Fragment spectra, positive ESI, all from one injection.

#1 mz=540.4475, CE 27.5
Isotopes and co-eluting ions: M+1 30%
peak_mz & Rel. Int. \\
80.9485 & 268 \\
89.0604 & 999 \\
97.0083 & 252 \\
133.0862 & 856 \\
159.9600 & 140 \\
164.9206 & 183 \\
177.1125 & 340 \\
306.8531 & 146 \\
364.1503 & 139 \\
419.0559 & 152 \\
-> Best ion formula, uncertain: C28H62NO8+. (p = 0.51). It comes off at 2.3 min.
Candidates for C28H58O8 [M+NH4]+, with the chance of each: CCCCCCCCCCCCCCOCCOCCOCCOCCOCCOCCOCCO 34%; none of these 66%

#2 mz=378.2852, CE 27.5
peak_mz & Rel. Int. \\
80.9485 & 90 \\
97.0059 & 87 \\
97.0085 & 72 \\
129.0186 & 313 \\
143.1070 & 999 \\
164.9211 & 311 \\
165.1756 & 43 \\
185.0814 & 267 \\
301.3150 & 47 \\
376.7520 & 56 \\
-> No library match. No formula scored well. Fragments with one fitting formula: 143.1070 C8H15O2+, 129.0186 C5H5O4+. The spectrum may be mixed. It comes off at 2.5 min.

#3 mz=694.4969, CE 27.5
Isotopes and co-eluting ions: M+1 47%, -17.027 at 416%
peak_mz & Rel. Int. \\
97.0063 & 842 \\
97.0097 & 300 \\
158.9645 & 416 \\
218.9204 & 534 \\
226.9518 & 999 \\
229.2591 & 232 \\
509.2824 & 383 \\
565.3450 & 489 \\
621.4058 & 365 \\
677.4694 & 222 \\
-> Best ion formula, uncertain: C43H69NO4P+. This ion alone may not settle the call. Some main peaks are unassigned, so the spectrum may be mixed. It comes off at 8.6 min.

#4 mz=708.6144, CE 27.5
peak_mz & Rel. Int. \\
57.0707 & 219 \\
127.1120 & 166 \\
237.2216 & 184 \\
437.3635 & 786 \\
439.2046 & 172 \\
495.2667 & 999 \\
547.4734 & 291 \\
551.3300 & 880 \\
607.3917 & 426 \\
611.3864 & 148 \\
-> Best ion formula, uncertain: C43H82NO6+. Some main peaks are unassigned, so the spectrum may be mixed. The spectrum may be mixed. It comes off at 14.8 min.

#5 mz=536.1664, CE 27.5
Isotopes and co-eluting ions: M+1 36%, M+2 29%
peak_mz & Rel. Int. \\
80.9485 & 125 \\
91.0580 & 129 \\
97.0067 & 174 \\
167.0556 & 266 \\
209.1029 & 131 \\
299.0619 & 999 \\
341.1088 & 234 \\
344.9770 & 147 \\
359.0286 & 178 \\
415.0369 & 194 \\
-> Reads as siloxane background ion. (p = 0.95). It comes off at 17.9 min.

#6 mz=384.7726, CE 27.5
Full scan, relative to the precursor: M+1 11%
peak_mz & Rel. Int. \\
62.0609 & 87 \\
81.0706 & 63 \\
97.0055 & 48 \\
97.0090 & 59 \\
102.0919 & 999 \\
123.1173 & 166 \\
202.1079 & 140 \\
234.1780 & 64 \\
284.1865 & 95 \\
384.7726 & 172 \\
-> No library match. No formula scored well. Fragments with one fitting formula: 123.1173 C9H15+, 102.0919 C5H12NO+. It comes off at 18.7 min.

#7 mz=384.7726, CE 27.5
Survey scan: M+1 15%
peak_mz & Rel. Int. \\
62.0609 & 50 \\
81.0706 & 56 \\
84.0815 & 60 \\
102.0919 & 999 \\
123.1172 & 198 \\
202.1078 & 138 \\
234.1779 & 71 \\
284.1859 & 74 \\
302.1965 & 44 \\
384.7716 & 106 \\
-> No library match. No formula scored well. Fragments with one fitting formula: 123.1172 C9H15+, 102.0919 C5H12NO+. It comes off at 21.1 min.

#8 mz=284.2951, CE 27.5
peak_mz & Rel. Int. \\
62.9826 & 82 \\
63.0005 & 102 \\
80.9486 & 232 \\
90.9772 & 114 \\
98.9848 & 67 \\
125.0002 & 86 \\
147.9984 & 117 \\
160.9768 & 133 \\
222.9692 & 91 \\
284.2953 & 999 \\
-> Best ion formula, uncertain: C18H38NO+. Possibly formed in the source. The spectrum may be mixed. It comes off at 22.6 min.

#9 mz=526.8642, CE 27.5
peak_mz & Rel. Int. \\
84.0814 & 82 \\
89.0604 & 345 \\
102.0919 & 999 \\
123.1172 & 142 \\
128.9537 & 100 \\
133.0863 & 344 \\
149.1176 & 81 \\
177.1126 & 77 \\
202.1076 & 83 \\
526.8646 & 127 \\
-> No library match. No formula scored well. Fragments with one fitting formula: 149.1176 C7H17O3+, 133.0863 C6H13O3+, 123.1172 C9H15+, 102.0919 C5H12NO+, 89.0604 C4H9O2+, 84.0814 C5H10N+. Possible markers: 133.0863 (polyethylene glycol unit), 89.0604 (polyethylene glycol unit). The spectrum may be mixed. It comes off at 23.2 min.

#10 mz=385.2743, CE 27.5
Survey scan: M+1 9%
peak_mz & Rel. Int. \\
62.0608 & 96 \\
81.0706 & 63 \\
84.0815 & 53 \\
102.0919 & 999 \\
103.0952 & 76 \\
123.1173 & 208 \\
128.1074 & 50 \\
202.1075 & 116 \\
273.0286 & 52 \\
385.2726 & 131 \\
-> Best ion formula, uncertain: C25H37O3+. This spectrum alone may not be enough to confirm it. Some main peaks are unassigned, so the spectrum may be mixed. It comes off at 26.3 min.

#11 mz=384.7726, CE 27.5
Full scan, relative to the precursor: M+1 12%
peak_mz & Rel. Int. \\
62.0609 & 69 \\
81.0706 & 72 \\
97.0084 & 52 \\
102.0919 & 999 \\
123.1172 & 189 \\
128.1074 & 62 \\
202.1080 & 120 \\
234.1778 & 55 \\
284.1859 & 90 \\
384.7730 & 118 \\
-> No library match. No formula scored well. Fragments with one fitting formula: 128.1074 C7H14NO+, 123.1172 C9H15+, 102.0919 C5H12NO+. It comes off at 27.6 min.

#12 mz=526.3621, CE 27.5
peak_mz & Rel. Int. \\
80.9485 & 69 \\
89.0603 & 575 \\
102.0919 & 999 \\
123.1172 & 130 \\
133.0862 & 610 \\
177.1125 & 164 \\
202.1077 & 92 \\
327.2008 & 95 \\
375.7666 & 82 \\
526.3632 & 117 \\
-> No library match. No formula scored well. Fragments with one fitting formula: 133.0862 C6H13O3+, 123.1172 C9H15+, 102.0919 C5H12NO+, 89.0603 C4H9O2+. Possible markers: 133.0862 (polyethylene glycol unit), 89.0603 (polyethylene glycol unit). The spectrum may be mixed. It comes off at 32.4 min.

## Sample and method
Acquired on: Thermo Q Exactive Orbitrap
Run type: blank
Method: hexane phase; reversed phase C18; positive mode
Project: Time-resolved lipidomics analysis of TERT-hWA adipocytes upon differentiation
